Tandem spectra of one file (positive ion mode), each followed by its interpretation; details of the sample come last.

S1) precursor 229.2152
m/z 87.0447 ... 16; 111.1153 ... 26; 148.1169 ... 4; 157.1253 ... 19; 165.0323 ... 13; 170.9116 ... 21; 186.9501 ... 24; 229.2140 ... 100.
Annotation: C14H29O2+; most likely C14H28O2 as [M+H]+. No structure assigned. Elutes at 6.1 min.

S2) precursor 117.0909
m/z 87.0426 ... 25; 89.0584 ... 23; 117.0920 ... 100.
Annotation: Tentative composition C6H13O2+. This scan alone may not settle the call. Elutes at 3.4 min.

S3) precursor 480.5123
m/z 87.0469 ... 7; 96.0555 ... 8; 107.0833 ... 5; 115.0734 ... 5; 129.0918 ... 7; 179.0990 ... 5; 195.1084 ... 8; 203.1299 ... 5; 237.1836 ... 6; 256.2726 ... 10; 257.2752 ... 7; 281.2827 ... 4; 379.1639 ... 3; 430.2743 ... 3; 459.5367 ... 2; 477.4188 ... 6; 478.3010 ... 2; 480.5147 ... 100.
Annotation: Tentative composition C32H66NO+. This scan alone may not settle the call. Elutes at 9.0 min.

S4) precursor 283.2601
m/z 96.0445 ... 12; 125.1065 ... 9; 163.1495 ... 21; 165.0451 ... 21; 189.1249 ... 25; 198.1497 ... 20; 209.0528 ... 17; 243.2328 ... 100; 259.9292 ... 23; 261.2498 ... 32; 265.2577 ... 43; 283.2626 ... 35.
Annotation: Tentative composition C18H35O2+. This scan alone may not settle the call. Elutes at 2.3 min.

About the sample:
Acquired on: maXis
Run type: blank
Data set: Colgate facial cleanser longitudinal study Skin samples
